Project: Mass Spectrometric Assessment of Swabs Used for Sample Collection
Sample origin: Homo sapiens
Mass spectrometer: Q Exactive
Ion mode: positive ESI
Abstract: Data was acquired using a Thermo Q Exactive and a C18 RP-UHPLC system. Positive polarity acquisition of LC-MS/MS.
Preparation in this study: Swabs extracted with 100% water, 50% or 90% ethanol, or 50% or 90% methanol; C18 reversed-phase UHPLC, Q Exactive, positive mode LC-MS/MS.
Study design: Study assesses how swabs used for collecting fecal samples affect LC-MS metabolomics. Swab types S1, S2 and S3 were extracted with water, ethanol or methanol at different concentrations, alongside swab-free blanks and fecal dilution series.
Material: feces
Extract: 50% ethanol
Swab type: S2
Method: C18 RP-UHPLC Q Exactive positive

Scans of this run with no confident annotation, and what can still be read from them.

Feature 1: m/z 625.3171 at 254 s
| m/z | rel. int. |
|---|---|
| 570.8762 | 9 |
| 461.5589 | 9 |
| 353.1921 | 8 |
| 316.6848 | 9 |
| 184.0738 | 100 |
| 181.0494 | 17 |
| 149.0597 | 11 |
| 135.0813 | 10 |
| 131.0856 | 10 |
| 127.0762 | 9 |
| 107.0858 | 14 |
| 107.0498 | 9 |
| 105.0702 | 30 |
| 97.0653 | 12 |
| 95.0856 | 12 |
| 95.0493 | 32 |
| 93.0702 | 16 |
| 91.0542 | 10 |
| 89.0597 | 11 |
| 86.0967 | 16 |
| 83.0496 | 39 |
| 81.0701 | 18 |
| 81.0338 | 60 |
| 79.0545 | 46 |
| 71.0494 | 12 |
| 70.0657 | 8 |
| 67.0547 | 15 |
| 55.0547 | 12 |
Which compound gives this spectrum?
By mass alone: 83.0496 C5H7O+, 81.0338 C5H5O+, 79.0545 C6H7+. Formula: undetermined. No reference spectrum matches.

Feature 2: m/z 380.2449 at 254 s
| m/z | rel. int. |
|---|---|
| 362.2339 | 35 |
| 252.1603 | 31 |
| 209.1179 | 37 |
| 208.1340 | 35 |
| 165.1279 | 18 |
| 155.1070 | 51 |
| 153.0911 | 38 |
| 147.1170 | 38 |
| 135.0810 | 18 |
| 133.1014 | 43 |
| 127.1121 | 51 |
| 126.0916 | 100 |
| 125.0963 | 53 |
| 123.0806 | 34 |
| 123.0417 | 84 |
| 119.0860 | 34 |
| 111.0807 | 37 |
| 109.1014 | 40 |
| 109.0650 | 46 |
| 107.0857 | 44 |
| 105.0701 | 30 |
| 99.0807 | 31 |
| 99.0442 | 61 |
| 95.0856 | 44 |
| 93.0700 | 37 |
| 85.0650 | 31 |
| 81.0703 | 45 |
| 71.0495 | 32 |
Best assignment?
Precursor loses H2O to 362.2339. By mass alone: 126.0916 C7H12NO+, 125.0963 C8H13O+, 99.0442 C5H7O2+. Formula: undetermined. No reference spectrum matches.

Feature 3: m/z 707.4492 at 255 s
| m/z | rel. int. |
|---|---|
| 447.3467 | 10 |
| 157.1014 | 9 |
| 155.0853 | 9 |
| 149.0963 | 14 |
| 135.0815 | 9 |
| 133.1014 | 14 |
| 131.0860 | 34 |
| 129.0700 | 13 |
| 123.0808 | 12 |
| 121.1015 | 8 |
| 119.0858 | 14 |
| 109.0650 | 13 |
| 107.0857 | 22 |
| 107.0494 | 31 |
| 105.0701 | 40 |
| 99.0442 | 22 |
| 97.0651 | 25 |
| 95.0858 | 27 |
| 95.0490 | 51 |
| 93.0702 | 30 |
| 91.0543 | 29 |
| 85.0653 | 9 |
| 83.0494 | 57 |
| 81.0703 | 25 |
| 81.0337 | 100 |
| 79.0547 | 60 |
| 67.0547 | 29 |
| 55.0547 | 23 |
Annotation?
By mass alone: 83.0494 C5H7O+, 81.0337 C5H5O+, 79.0547 C6H7+. Candidate ion formulas, none certain: C36H68O11P+ 0.38; C43H63O8+ 0.10. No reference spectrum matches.

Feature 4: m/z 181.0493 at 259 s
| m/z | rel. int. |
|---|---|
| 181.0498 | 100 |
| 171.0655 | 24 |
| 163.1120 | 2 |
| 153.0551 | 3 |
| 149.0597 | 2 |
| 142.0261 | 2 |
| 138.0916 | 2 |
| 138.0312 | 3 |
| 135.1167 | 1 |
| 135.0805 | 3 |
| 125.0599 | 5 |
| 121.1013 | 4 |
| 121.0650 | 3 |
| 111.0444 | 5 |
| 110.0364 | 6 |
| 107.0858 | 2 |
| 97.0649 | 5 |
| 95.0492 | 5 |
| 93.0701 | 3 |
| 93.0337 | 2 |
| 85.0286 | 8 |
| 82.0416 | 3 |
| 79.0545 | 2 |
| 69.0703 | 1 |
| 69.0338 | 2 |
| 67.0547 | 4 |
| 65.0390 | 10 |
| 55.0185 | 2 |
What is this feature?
Precursor loses CO to 153.0551, C3H2O3 to 95.0492. Tentatively Syringic acid, COc1cc(C(=O)O)cc(OC)c1O (C9H10O5, [M+H-H2O]+). Confidence 0.56.
Possible structures for C9H10O5 [M+H-H2O]+ (probability): 0.56 Syringic acid, COc1cc(C(=O)O)cc(OC)c1O | 0.05 3-Hydroxy-4,5-dimethoxybenzoic acid, COc1cc(C(=O)O)cc(O)c1OC | 0.39 none of these

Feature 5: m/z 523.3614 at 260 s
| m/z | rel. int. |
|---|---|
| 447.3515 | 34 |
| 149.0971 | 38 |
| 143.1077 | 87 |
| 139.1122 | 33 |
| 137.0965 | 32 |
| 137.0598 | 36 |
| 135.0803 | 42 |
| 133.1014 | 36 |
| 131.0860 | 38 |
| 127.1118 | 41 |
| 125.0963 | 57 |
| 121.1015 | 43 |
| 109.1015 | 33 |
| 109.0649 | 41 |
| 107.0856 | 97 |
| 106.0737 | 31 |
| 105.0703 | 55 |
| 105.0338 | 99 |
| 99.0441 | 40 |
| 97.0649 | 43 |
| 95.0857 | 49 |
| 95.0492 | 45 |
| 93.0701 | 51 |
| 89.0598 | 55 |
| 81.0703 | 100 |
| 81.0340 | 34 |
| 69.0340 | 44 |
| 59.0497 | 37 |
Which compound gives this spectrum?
By mass alone: 125.0963 C8H13O+, 107.0856 C8H11+, 81.0703 C6H9+. Formula: undetermined. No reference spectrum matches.

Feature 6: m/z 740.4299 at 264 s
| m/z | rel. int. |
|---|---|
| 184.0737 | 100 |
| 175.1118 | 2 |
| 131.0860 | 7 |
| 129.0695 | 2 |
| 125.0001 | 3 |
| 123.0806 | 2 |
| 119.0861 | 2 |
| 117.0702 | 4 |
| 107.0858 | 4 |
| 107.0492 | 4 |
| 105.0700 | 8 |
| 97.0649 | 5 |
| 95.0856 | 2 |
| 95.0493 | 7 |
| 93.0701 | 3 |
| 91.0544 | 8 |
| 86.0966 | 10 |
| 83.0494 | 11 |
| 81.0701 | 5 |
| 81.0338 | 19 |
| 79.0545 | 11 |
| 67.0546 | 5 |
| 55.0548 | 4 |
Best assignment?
By mass alone: 83.0494 C5H7O+, 81.0338 C5H5O+, 79.0545 C6H7+. Candidate ion formulas, none certain: C49H58NO5+ 0.17. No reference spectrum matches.

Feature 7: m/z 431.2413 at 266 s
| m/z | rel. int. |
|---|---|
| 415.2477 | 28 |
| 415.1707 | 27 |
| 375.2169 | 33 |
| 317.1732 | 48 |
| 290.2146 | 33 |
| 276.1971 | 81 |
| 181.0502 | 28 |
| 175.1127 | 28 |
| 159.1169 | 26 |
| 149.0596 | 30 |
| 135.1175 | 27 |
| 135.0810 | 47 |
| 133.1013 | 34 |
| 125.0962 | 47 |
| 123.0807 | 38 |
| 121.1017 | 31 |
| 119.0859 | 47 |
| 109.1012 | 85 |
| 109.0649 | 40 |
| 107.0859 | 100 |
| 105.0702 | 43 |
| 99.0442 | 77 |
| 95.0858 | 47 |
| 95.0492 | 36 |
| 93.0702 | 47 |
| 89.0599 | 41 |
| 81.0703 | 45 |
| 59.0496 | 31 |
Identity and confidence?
By mass alone: 109.1012 C8H13+, 107.0859 C8H11+, 99.0442 C5H7O2+. Formula: undetermined. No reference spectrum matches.

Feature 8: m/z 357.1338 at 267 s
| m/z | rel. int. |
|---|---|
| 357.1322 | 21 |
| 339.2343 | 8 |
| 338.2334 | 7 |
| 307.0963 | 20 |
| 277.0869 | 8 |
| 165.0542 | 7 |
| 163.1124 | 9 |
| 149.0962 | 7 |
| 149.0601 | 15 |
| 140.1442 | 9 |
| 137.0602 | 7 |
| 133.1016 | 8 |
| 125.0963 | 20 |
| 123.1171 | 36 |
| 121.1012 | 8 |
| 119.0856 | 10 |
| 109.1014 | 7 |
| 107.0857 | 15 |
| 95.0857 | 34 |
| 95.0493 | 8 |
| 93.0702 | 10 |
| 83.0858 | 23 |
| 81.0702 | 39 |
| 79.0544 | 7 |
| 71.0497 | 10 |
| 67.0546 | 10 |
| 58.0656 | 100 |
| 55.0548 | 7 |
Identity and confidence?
Best ion formula, uncertain: C20H21O6+. A better scan would help confirm this. Confidence 0.83.

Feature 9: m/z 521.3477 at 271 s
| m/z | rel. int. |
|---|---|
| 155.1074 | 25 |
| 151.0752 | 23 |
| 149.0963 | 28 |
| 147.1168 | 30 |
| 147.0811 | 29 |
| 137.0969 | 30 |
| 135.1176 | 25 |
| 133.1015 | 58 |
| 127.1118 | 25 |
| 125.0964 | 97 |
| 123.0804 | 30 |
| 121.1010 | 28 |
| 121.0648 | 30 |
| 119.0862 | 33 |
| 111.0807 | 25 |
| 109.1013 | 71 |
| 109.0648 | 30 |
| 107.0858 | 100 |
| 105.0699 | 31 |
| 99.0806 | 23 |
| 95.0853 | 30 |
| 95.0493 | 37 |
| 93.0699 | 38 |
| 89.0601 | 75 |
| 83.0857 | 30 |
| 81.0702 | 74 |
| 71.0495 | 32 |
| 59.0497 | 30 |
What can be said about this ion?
Best ion formula, uncertain: C30H49O7+. Another ion of the same compound would help confirm this. Confidence 0.69.

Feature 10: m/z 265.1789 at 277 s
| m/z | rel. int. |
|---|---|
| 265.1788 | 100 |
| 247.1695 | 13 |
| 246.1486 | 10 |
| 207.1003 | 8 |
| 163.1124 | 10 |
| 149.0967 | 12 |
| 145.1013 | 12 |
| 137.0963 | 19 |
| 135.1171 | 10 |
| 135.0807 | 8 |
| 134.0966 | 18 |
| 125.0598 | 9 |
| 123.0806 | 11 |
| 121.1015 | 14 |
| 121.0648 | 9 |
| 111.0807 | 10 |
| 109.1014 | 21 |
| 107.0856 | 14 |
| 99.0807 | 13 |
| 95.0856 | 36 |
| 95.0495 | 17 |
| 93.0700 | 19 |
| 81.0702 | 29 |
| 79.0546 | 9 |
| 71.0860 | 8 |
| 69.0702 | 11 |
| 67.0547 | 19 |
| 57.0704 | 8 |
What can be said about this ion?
Precursor loses H2O to 247.1695. Best ion formula, uncertain: C16H25O3+. A better scan would help confirm this. Confidence 0.79.

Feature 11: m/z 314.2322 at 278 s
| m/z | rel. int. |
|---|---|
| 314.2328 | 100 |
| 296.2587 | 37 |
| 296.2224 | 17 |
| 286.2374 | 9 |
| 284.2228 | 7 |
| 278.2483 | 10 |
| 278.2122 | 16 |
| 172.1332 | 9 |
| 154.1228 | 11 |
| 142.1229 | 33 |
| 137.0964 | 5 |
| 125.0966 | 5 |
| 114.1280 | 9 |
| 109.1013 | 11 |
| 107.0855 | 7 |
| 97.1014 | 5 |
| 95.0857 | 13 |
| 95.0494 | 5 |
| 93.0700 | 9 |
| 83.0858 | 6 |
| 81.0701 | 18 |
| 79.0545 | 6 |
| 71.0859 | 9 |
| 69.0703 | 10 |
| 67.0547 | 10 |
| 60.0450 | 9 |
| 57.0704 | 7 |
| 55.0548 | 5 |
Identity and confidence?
Precursor loses H2O to 296.2224, CO to 286.2374, CH2O to 284.2228, 2 H2O to 278.2122. The ion is C17H32NO4+. Confidence 0.97.

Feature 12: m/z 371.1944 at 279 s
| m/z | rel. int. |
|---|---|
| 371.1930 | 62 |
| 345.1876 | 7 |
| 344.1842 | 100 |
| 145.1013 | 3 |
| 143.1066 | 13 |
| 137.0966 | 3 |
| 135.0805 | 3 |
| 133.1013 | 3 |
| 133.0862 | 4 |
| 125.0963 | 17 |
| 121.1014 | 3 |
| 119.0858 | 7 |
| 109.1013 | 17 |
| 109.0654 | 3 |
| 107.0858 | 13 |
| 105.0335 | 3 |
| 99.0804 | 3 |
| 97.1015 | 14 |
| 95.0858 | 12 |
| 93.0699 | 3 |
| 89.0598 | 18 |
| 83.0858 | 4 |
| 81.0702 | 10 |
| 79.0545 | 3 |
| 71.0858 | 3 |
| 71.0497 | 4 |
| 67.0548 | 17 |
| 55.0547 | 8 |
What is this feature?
Precursor loses HCN to 344.1842. By mass alone: 125.0963 C8H13O+, 89.0598 C4H9O2+, 67.0548 C5H7+. Formula: undetermined. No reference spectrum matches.

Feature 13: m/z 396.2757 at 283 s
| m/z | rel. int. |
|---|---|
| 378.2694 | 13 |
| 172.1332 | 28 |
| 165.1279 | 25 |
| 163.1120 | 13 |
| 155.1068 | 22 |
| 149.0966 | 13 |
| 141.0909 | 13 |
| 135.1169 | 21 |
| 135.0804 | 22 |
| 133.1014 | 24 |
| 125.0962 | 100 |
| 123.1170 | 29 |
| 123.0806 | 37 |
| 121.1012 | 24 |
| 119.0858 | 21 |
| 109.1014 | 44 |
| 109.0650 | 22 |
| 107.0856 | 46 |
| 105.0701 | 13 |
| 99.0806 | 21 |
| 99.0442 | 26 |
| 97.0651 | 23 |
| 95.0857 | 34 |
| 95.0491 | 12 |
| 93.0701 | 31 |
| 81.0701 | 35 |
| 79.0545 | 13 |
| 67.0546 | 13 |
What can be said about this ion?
Ion C22H38NO5+, likely [M+H]+ of C22H37NO5; structure open. Confidence 0.81.

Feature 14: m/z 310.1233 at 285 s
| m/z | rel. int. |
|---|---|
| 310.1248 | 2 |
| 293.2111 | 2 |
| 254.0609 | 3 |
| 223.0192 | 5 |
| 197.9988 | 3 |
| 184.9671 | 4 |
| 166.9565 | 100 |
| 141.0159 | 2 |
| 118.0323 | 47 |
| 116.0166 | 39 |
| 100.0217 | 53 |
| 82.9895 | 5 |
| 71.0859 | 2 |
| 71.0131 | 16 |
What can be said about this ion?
Ion C12H25NO4PS+, likely [M+H]+ of C12H24NO4PS; structure open. A better scan would help confirm this. Confidence 0.76.

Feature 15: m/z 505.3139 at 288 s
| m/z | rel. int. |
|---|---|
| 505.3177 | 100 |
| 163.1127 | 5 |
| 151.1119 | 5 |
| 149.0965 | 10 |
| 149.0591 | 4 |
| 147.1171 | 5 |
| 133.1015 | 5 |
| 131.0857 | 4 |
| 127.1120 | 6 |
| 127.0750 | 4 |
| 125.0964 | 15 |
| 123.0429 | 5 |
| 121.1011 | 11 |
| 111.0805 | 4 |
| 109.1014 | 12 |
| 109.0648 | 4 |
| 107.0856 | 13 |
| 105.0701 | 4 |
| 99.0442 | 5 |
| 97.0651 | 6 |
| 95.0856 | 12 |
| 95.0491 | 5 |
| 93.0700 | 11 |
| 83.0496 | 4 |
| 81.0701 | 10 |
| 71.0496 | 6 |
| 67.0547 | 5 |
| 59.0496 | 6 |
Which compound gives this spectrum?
By mass alone: 125.0964 C8H13O+, 109.1014 C8H13+, 107.0856 C8H11+. Candidate ion formulas, none certain: C27H46NaO7+ 0.22; C29H45O7+ 0.14. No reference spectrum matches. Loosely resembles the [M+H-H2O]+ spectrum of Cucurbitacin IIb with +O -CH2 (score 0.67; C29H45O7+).

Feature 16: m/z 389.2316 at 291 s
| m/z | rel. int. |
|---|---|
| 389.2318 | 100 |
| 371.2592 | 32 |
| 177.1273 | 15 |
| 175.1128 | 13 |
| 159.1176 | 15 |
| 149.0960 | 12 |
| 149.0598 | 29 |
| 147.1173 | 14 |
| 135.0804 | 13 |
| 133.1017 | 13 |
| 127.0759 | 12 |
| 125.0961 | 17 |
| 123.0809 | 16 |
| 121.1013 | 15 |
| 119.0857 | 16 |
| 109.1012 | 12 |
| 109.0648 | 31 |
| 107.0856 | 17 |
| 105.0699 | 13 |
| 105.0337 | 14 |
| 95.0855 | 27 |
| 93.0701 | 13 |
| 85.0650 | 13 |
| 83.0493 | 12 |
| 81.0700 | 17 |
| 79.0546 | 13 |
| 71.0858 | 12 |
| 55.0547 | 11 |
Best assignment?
By mass alone: 109.0648 C7H9O+, 107.0856 C8H11+, 95.0855 C7H11+. Formula: undetermined. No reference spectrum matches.

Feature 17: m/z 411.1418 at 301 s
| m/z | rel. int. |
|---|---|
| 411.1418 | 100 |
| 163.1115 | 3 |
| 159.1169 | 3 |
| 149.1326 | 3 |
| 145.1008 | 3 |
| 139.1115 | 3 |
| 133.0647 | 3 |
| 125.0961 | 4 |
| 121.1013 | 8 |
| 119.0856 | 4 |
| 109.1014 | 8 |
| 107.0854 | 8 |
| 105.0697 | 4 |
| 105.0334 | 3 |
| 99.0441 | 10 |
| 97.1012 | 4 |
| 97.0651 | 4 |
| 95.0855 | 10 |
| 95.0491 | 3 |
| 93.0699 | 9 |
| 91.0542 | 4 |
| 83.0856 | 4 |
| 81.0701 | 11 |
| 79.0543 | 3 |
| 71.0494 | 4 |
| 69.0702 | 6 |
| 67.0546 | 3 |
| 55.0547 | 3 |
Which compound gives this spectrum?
By mass alone: 99.0441 C5H7O2+, 95.0855 C7H11+, 81.0701 C6H9+. Candidate ion formulas, none certain: C16H28O10P+ 0.51; C21H24NaO7+ 0.20. If right, neutral C16H27O10P, [M+H]+. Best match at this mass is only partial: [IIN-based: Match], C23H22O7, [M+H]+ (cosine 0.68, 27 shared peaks).

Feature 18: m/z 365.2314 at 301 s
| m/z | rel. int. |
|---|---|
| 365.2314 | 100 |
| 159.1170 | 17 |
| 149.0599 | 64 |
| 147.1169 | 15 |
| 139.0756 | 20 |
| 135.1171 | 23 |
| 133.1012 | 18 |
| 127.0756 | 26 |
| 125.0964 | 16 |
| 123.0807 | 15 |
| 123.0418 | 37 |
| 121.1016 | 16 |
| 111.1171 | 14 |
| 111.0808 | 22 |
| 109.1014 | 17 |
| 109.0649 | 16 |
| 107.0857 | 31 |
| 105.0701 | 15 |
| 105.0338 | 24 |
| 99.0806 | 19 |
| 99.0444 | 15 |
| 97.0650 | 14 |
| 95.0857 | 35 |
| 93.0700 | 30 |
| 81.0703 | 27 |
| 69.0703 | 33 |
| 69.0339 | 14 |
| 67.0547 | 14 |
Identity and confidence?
By mass alone: 107.0857 C8H11+, 95.0857 C7H11+, 69.0703 C5H9+. Formula: undetermined. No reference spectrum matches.

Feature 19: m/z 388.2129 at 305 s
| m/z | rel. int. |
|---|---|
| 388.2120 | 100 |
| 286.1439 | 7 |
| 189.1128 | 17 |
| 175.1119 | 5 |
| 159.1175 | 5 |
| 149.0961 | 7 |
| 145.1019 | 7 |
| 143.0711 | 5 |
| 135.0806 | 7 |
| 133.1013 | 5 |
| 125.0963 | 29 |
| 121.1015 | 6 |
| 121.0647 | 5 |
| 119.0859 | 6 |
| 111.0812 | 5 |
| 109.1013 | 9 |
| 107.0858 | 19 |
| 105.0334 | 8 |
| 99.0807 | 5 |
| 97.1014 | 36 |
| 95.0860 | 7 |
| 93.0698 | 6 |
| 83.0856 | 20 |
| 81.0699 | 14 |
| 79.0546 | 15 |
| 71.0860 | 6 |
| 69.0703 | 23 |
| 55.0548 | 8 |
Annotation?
Candidate ion formulas, none certain: C22H30NO5+ 0.76. Under C22H30NO5+: fragments: 125.0963 C8H13O+, 97.1014 C7H13+. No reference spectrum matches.
